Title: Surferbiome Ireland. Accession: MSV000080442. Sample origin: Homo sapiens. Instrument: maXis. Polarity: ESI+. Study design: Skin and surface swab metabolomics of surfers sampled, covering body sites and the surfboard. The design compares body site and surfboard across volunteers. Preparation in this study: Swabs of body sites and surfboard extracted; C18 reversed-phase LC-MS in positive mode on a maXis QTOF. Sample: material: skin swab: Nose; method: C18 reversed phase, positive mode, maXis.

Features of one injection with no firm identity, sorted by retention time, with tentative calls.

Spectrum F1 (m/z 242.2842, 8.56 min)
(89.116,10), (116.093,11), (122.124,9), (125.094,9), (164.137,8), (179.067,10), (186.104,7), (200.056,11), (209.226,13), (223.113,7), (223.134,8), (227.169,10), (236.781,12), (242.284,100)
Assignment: Tentative composition C16H36N+.

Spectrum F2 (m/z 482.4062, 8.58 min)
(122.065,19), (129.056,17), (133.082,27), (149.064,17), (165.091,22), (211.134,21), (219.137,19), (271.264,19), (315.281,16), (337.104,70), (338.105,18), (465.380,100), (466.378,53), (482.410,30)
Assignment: Tentative composition C25H56NO7+. The call may need more than this one scan. Much of the strong signal is not assigned to this ion.

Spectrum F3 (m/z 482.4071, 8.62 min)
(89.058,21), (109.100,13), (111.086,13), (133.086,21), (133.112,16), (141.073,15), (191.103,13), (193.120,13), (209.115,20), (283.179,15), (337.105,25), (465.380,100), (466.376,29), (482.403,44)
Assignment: Tentative composition C25H56NO7+. The call may need more than this one scan.

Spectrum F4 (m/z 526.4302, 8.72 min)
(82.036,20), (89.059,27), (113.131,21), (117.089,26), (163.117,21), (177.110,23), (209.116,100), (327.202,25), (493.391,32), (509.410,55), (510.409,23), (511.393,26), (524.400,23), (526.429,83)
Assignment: Small ions: 89.059 C4H9O2+. Commonly read as 89.059 (polyethylene glycol unit), though other structures fit.

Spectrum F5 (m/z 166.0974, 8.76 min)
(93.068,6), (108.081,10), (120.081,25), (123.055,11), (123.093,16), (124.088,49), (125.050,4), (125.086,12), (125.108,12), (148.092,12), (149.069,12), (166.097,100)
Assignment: Tentative composition C8H12N3O+.

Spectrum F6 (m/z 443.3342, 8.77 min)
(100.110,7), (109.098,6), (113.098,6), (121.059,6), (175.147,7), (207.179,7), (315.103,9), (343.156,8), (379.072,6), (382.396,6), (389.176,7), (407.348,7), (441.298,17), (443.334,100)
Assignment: Unassigned.

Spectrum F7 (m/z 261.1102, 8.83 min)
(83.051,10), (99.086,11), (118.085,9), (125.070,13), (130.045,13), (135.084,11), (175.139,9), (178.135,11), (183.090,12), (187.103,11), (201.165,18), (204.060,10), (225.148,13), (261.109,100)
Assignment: Tentative composition C13H18NaO4+. Another ion of the same compound would help confirm this.

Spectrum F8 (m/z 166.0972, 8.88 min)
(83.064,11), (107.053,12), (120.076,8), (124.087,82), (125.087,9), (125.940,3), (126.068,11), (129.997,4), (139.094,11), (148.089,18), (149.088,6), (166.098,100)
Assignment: Likely formula C8H11N3O ([M+H]+, ion C8H12N3O+). Class: Organonitrogen compounds. A better scan would help confirm this. Confidence 0.85.

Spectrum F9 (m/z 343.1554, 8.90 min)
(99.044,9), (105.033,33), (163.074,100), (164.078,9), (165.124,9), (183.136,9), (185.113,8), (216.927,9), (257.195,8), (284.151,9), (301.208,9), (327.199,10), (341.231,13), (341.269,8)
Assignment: [M+H]+ of C20H22O5; best candidate, uncertain: Di(propylene glycol) dibenzoate, CC(COCC(C)OC(=O)c1ccccc1)OC(=O)c1ccccc1. Confidence 0.54.
Chance of each structure for C20H22O5 [M+H]+: 54% Di(propylene glycol) dibenzoate, CC(COCC(C)OC(=O)c1ccccc1)OC(=O)c1ccccc1 | 7% 2-(2-benzoyloxypropoxy)propyl benzoate, CC(COC(=O)c1ccccc1)OCC(C)OC(=O)c1ccccc1 | 7% 3-(3-benzoyloxypropoxy)propyl benzoate, O=C(OCCCOCCCOC(=O)c1ccccc1)c1ccccc1 | 32% not listed

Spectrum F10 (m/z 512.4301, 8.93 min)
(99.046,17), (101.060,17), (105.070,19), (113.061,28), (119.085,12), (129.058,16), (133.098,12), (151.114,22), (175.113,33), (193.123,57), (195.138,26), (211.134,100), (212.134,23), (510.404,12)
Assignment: Small ions: 119.085 C9H11+, 105.070 C8H9+.

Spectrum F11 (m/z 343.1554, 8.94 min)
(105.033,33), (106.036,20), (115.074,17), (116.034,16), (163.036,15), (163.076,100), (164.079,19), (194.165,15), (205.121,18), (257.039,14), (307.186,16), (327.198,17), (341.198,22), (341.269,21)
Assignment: Main product ions: 163.076 C10H11O2+, 105.033 C7H5O+. Likely formula C20H22O5 ([M+H]+, ion C20H23O5+). Much of the strong signal is not assigned to this ion.

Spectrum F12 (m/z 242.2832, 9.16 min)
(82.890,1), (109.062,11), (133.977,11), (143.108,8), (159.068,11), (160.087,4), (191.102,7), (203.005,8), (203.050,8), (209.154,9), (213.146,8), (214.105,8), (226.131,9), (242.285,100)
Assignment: Tentative composition C16H36N+. A better scan would help confirm this.

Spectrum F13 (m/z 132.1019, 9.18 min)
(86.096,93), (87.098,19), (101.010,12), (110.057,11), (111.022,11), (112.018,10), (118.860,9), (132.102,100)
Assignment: Likely formula C6H13NO2 ([M+H]+, ion C6H14NO2+). A better scan would help confirm this. Confidence 0.85.
Chance of each structure for C6H13NO2 [M+H]+: 23% Leucine, CC(C)CC(N)C(=O)O | 5% Isoleucine, CCC(C)C(N)C(=O)O | 72% not listed

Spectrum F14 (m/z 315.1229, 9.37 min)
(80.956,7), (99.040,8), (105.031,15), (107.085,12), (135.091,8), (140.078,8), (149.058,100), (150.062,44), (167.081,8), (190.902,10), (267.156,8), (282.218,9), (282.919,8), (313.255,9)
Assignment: Likely formula C18H18O5 ([M+H]+, ion C18H19O5+).

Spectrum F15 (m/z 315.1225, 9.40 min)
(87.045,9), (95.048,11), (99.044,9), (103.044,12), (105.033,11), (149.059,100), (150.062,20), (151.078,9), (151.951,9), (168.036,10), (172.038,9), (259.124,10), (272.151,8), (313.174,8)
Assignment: [M+H]+ of C18H18O5; a weak lead is Diethylene glycol dibenzoate, O=C(OCCOCCOC(=O)c1ccccc1)c1ccccc1 or something close to it. Confidence 0.57.
Chance of each structure for C18H18O5 [M+H]+: 43% Diethylene glycol dibenzoate, O=C(OCCOCCOC(=O)c1ccccc1)c1ccccc1 | 57% not listed

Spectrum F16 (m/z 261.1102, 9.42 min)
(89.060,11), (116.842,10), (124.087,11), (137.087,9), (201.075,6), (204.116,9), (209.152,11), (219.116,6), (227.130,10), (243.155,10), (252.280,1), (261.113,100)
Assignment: Small ions: 124.087 C6H10N3+, 89.060 C4H9O2+. Commonly read as 89.060 (polyethylene glycol unit), though other structures fit.

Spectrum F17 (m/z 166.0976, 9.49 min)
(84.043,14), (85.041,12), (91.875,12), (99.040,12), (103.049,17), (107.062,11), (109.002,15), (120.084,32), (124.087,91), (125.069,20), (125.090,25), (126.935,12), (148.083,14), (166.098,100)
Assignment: Tentative composition C8H12N3O+.
